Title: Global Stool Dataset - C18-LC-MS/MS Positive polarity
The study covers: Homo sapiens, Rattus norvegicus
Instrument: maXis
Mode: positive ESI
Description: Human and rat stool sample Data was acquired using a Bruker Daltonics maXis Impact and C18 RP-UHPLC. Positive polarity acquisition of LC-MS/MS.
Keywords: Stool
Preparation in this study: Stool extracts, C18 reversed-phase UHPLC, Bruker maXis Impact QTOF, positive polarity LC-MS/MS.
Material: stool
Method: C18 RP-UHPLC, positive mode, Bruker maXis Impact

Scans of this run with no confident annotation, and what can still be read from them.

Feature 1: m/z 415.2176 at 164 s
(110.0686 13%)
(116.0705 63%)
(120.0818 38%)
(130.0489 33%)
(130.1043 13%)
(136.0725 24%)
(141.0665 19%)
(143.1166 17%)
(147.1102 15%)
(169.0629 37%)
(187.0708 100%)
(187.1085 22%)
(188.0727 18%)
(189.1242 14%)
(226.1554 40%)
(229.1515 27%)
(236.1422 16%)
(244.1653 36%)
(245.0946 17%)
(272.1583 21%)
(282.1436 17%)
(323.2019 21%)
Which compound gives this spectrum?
By mass alone: 130.0489 C5H8NO3+, 116.0705 C5H10NO2+.

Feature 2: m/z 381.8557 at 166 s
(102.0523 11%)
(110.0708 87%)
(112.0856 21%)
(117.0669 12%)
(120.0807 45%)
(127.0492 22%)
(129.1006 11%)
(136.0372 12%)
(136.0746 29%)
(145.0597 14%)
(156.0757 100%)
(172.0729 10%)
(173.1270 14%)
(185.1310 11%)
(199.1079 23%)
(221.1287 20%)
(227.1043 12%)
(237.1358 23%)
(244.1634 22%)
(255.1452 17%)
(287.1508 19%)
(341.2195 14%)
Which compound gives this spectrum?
By mass alone: 145.0597 C5H9N2O3+, 120.0807 C8H10N+. Commonly read as 120.0807 (phenylalanine immonium), though other structures fit.

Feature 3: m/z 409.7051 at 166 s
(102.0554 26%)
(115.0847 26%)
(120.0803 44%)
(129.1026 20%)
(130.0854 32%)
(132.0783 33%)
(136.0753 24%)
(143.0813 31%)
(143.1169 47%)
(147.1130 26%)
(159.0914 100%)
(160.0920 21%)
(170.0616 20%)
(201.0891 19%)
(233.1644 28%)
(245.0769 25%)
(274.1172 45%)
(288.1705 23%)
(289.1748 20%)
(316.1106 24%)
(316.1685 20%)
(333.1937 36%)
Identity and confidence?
By mass alone: 129.1026 C6H13N2O+, 120.0803 C8H10N+, 102.0554 C4H8NO2+. Commonly read as 120.0803 (phenylalanine immonium), though other structures fit.

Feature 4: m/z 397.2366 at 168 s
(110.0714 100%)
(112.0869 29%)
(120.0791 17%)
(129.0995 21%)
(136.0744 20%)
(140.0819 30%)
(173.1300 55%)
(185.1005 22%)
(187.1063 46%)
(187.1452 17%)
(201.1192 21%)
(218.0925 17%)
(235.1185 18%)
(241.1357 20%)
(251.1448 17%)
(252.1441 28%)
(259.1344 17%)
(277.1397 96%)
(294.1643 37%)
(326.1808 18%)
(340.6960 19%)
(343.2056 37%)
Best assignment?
Neutral losses: 3 H2O to 343.2056.

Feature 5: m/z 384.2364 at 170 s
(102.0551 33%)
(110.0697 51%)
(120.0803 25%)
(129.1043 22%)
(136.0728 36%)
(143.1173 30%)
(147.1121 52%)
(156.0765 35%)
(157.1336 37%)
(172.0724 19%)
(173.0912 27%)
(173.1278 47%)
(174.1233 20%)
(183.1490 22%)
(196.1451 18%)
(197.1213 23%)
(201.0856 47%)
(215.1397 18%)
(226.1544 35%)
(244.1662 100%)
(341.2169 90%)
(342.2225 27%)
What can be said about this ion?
By mass alone: 173.0912 C7H13N2O3+, 157.1336 C8H17N2O+, 147.1121 C6H15N2O2+, 120.0803 C8H10N+, 102.0551 C4H8NO2+. Commonly read as 120.0803 (phenylalanine immonium), though other structures fit.

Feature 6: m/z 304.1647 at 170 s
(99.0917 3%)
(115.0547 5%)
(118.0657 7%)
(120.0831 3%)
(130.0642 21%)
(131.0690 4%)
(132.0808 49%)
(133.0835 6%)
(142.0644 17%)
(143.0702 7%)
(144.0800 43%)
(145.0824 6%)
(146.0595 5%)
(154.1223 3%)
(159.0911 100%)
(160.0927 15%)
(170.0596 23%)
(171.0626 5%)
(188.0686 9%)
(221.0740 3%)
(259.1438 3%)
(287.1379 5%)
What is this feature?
Likely tryptophylvaline, CC(C)C(NC(=O)C(N)Cc1c[nH]c2ccccc12)C(=O)O or a close isomer (C16H21N3O3, [M+H]+). Likely class: Carboxylic acids and derivatives. Estimated probability 0.71.
Ranked candidates for C16H21N3O3 [M+H]+: tryptophylvaline, CC(C)C(NC(=O)C(N)Cc1c[nH]c2ccccc12)C(=O)O 71% | other 29%
Peak formulas, by exact mass: 287.1379 C16H19N2O3+ (loss of NH3) | 170.0596 C11H8NO+ (loss of C5H14N2O2) | 159.0911 C10H11N2+ (loss of C6H11NO3) | 146.0595 C9H8NO+ (loss of C7H14N2O2) | 144.0800 C10H10N+ (loss of C6H12N2O3) | 142.0644 C10H8N+ (loss of C6H14N2O3) | 132.0808 C9H10N+ (loss of C7H12N2O3) | 130.0642 C9H8N+ (loss of C7H14N2O3) | 118.0657 C8H8N+ (loss of C8H14N2O3) | 115.0547 C9H7+ (loss of C7H15N3O3)

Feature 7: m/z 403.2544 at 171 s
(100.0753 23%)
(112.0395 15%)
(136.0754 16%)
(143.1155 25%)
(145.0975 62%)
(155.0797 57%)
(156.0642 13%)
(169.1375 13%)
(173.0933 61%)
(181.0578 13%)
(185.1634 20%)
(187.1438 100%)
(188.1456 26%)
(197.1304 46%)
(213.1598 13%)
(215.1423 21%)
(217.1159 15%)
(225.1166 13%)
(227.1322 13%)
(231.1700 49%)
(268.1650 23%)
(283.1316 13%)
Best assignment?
Best ion formula, uncertain: C18H35N4O6+. Estimated probability 0.52.
Peak formulas, by exact mass: 268.1650 C13H22N3O3+ (loss of C5H13NO3) | 231.1700 C11H23N2O3+ (loss of C7H12N2O3) | 215.1423 C15H19O+ (loss of C3H16N4O5) | 213.1598 C11H21N2O2+ (loss of C7H14N2O4) | 187.1438 C9H19N2O2+ | 185.1634 C10H21N2O+ | 173.0933 C10H11N3+• | 156.0642 C7H10NO3+ | 145.0975 C6H13N2O2+ | 136.0754 C8H10NO+ | 112.0395 C5H6NO2+ | 100.0753 C5H10NO+

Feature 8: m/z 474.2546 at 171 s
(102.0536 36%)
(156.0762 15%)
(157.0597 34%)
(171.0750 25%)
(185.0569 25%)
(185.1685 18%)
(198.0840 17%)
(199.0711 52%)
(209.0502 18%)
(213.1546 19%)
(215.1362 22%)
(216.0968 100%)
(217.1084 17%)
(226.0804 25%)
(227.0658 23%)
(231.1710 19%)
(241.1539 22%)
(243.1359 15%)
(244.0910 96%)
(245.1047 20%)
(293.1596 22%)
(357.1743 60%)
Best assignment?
Best ion formula, uncertain: C20H36N5O8+. Estimated probability 0.52.
Peak formulas, by exact mass: 357.1743 C15H25N4O6+ (loss of C5H11NO2) | 245.1047 C14H15NO3+• | 244.0910 C9H14N3O5+ | 241.1539 C12H21N2O3+ | 231.1710 C11H23N2O3+ | 227.0658 C9H11N2O5+ | 226.0804 C9H12N3O4+ | 217.1084 C11H13N4O+ | 216.0968 C8H14N3O4+ | 209.0502 C4H9N4O6+ | 199.0711 C8H11N2O4+ | 185.0569 C10H7N3O+• | 157.0597 C6H9N2O3+ | 156.0762 C6H10N3O2+

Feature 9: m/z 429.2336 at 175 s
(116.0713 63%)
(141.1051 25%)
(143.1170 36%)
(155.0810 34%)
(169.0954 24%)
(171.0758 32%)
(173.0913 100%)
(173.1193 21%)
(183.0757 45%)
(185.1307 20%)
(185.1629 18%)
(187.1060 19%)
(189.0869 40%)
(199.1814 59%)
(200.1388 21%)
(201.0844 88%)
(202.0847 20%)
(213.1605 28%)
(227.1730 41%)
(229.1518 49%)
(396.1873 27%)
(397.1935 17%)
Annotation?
By mass alone: 116.0713 C5H10NO2+.

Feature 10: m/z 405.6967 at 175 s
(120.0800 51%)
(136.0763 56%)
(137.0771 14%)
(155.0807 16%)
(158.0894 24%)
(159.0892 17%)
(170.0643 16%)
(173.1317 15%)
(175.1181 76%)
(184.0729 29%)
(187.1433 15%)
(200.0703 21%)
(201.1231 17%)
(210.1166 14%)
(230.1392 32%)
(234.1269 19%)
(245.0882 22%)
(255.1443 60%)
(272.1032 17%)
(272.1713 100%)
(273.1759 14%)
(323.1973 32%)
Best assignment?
By mass alone: 173.1317 C13H17+, 136.0763 C8H10NO+, 120.0800 C8H10N+. Commonly read as 136.0763 (tyrosine immonium), 120.0800 (phenylalanine immonium), though other structures fit.

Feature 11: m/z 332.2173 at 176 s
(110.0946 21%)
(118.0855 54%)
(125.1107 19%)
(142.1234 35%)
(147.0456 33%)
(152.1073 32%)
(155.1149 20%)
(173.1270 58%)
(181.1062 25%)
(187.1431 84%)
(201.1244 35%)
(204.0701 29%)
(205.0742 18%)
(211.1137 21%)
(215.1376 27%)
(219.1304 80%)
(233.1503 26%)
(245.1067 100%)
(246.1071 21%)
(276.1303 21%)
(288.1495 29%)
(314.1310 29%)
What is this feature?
Best ion formula, uncertain: C15H30N3O5+. Much of the strong signal is not assigned to this ion.

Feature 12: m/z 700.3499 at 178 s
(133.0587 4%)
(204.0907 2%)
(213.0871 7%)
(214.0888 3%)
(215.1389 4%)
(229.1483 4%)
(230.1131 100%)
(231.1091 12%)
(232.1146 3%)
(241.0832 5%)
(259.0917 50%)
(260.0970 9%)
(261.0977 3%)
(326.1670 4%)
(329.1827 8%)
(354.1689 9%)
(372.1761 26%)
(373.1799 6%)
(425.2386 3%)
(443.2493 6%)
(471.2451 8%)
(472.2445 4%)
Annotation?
Tentatively CCC(C)C(NC(=O)C(CCC(=O)O)NC(=O)C(N)CCC(=O)O)C(=O)NC(C(=O)N1CCCC1C(=O)NC(CC(N)=O)C(=O)O)C(C)C or a related isomer (C30H49N7O12, [M+H]+). Estimated probability 0.52.
Ranked candidates for C30H49N7O12 [M+H]+: CCC(C)C(NC(=O)C(CCC(=O)O)NC(=O)C(N)CCC(=O)O)C(=O)NC(C(=O)N1CCCC1C(=O)NC(CC(N)=O)C(=O)O)C(C)C 33% | other 67%
Peak formulas, by exact mass: 472.2445 C25H34N3O6+ | 326.1670 C10H24N5O7+ | 241.0832 C11H9N6O+ | 231.1091 C8H15N4O4+

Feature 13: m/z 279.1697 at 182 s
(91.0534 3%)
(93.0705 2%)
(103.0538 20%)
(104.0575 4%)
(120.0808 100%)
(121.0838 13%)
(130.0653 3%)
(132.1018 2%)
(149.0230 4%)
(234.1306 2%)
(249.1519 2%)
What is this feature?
Tentatively 2-[[(2S)-2-amino-3-phenylpropanoyl]amino]hexanoic acid, CCCCC(NC(=O)C(N)Cc1ccccc1)C(=O)O or a related isomer (C15H22N2O3, [M+H]+). Likely class: Carboxylic acids and derivatives. Estimated probability 0.52.
Peak formulas, by exact mass: 149.0230 C8H5O3+ (loss of C7H18N2) | 120.0808 C8H10N+ (loss of C7H13NO3) | 103.0538 C8H7+ (loss of C7H16N2O3)

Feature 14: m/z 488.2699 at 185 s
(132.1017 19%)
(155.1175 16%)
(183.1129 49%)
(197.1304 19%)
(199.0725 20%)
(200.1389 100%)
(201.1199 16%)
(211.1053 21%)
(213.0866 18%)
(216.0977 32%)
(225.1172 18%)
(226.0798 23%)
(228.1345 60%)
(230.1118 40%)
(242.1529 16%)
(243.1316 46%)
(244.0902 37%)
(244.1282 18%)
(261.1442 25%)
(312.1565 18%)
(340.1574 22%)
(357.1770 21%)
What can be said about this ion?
Best ion formula, uncertain: C21H38N5O8+. This scan alone may not settle the call. Estimated probability 0.72.
Peak formulas, by exact mass: 357.1770 C15H25N4O6+ (loss of C6H13NO2) | 261.1442 C11H21N2O5+ | 244.1282 C10H18N3O4+ | 242.1529 C16H20NO+ | 230.1118 C9H16N3O4+ | 228.1345 C10H18N3O3+ | 225.1172 C6H17N4O5+ | 216.0977 C8H14N3O4+ | 213.0866 C9H13N2O4+ | 200.1389 C9H18N3O2+ | 199.0725 C11H9N3O+• | 183.1129 C9H15N2O2+ | 155.1175 C8H15N2O+ | 132.1017 C6H14NO2+

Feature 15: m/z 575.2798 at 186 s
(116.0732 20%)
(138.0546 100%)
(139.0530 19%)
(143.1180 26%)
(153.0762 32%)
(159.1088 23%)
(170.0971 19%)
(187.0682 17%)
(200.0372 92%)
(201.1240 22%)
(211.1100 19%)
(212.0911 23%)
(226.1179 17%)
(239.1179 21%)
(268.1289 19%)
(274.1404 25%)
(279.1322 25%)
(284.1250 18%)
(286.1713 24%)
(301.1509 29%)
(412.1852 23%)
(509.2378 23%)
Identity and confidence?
By mass alone: 170.0971 C12H12N+, 143.1180 C7H15N2O+.

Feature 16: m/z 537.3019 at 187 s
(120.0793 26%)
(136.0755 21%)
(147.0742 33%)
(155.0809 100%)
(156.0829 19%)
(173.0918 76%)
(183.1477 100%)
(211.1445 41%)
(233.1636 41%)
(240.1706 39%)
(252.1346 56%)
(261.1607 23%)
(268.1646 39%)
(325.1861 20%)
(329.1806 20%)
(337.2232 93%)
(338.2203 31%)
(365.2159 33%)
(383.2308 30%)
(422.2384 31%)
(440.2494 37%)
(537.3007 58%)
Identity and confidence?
Best ion formula, uncertain: C25H41N6O7+. Estimated probability 0.52.
Ranked candidates for C25H40N6O7 [M+H]+: CCC(C)C(NC(=O)C1CCCN1C(=O)CNC(=O)C1CCCN1)C(=O)NCC(=O)N1CCCC1C(=O)O 21% | other 79%
Peak formulas, by exact mass: 537.3007 precursor | 440.2494 C20H34N5O6+ (loss of C5H7NO) | 422.2384 C20H32N5O5+ (loss of C5H9NO2) | 383.2308 C23H31N2O3+ (loss of C2H10N4O4) | 329.1806 C14H25N4O5+ | 325.1861 C15H25N4O4+ | 268.1646 C13H22N3O3+ | 261.1607 C15H21N2O2+ | 252.1346 C12H18N3O3+ | 240.1706 C12H22N3O2+ | 233.1636 C14H21N2O+ | 211.1445 C11H19N2O2+ | 173.0918 C7H13N2O3+ | 155.0809 C7H11N2O2+ | 136.0755 C8H10NO+

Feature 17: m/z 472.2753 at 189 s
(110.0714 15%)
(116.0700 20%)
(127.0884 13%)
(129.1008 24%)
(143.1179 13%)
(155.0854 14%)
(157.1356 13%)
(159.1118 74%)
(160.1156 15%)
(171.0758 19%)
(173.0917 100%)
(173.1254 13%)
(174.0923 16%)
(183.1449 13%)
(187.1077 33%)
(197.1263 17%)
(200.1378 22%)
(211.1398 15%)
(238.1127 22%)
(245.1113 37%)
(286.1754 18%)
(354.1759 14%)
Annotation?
By mass alone: 155.0854 C12H11+, 116.0700 C5H10NO2+.

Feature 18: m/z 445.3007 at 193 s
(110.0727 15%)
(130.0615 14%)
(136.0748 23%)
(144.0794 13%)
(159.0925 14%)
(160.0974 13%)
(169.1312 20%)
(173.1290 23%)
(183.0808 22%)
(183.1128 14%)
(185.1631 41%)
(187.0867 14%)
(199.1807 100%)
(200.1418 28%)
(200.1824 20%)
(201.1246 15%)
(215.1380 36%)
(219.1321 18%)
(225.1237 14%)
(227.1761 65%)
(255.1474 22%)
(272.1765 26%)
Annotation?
Ion C21H41N4O6+, likely [M+H]+ of C21H40N4O6; structure open. This scan alone may not settle the call. Estimated probability 0.90.
Peak formulas, by exact mass: 272.1765 C18H24O2+• | 255.1474 C13H21NO4+• | 227.1761 C12H23N2O2+ | 225.1237 C11H17N2O3+ | 219.1321 C9H19N2O4+ | 215.1380 C10H19N2O3+ | 201.1246 C12H15N3+• | 200.1418 C14H18N+ | 199.1807 C11H23N2O+ | 187.0867 C11H11N2O+ | 185.1631 C10H21N2O+ | 183.1128 C9H15N2O2+ | 183.0808 C13H11O+ | 173.1290 C8H17N2O2+ | 160.0974 C7H14NO3+ | 144.0794 C10H10N+ | 136.0748 C8H10NO+ | 130.0615 C4H8N3O2+

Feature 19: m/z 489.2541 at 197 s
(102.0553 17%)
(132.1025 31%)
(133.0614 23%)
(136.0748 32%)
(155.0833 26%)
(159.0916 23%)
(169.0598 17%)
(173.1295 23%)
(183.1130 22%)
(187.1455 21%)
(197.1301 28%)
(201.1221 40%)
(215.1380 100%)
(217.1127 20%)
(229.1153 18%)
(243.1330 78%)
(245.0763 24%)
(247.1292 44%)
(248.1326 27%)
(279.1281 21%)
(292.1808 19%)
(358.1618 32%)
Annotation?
Best ion formula, uncertain: C21H37N4O9+. Estimated probability 0.56.
Peak formulas, by exact mass: 292.1808 C19H22N3+ (loss of C2H15NO9) | 279.1281 C9H19N4O6+ | 247.1292 C10H19N2O5+ | 245.0763 C9H13N2O6+ | 243.1330 C11H19N2O4+ | 229.1153 C5H17N4O6+ | 215.1380 C10H19N2O3+ | 201.1221 C9H17N2O3+ | 183.1130 C9H15N2O2+ | 169.0598 C7H9N2O3+ | 159.0916 C10H11N2+ | 136.0748 C8H10NO+ | 133.0614 C4H9N2O3+ | 132.1025 C6H14NO2+ | 102.0553 C4H8NO2+

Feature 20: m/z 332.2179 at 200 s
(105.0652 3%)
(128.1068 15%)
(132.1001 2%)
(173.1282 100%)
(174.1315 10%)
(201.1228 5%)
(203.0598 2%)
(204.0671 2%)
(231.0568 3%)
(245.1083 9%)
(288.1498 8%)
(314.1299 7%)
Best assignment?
Best ion formula, uncertain: C15H30N3O5+. This scan alone may not settle the call. Estimated probability 0.79.
Ranked candidates for C15H29N3O5 [M+H]+: Ser-Leu-Leu, CC(C)CC(NC(=O)C(CC(C)C)NC(=O)C(N)CO)C(=O)O 11% | Thr-Val-Leu, CC(C)CC(NC(=O)C(NC(=O)C(N)C(C)O)C(C)C)C(=O)O 7% | Ser-Ile-Ile, CCC(C)C(NC(=O)C(NC(=O)C(N)CO)C(C)CC)C(=O)O 7% | Ser-Ile-Leu, CCC(C)C(NC(=O)C(N)CO)C(=O)NC(CC(C)C)C(=O)O 5% | Ser-Leu-Ile, CCC(C)C(NC(=O)C(CC(C)C)NC(=O)C(N)CO)C(=O)O 4% | other 66%
Peak formulas, by exact mass: 201.1228 C9H17N2O3+ (loss of C6H13NO2) | 173.1282 C8H17N2O2+ (loss of C7H13NO3) | 128.1068 C7H14NO+

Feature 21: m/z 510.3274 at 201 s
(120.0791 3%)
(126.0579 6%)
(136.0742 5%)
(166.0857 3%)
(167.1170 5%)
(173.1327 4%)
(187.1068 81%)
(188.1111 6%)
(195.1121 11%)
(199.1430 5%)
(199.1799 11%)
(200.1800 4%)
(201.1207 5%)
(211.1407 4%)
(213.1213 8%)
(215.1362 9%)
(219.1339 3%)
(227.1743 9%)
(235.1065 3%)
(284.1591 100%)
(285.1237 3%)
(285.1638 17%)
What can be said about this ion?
Ion C25H44N5O6+, likely [M+H]+ of C25H43N5O6; structure open. Likely class: Polypeptides. Estimated probability 0.89.
Ranked candidates for C25H43N5O6 [M+H]+: CCC(C)C(N)C(=O)NC(C(=O)N1CCCC1C(=O)N1CCCC1C(=O)NC(C)C(=O)O)C(C)CC (in silico) 4% | CC(C)CC(N)C(=O)NC(CC(C)C)C(=O)N1CCCC1C(=O)N1CCCC1C(=O)NC(C)C(=O)O (in silico) 4% | CCC(C)C(NC(=O)C(N)CC(C)C)C(=O)N1CCCC1C(=O)N1CCCC1C(=O)NC(C)C(=O)O (in silico) 4% | other 88%
Peak formulas, by exact mass: 284.1591 C13H22N3O4+ | 227.1743 C12H23N2O2+ | 199.1799 C11H23N2O+ | 199.1430 C10H19N2O2+ | 195.1121 C10H15N2O2+ | 187.1068 C8H15N2O3+ | 167.1170 C9H15N2O+

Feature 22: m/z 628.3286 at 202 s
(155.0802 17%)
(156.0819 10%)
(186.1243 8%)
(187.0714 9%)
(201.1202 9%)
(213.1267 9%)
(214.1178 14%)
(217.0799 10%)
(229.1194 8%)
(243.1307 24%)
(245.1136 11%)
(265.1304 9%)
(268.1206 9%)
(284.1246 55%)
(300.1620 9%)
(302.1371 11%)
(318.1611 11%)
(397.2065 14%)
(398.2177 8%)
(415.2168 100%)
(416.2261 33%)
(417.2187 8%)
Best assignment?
Ion C27H46N7O10+, likely [M+H]+ of C27H45N7O10; structure open. This scan alone may not settle the call. Estimated probability 0.91.
Peak formulas, by exact mass: 415.2168 C18H31N4O7+ | 398.2177 C20H32NO7+ | 300.1620 C7H22N7O6+ | 243.1307 C6H19N4O6+ | 214.1178 C9H16N3O3+ | 213.1267 C15H17O+ | 155.0802 C7H11N2O2+
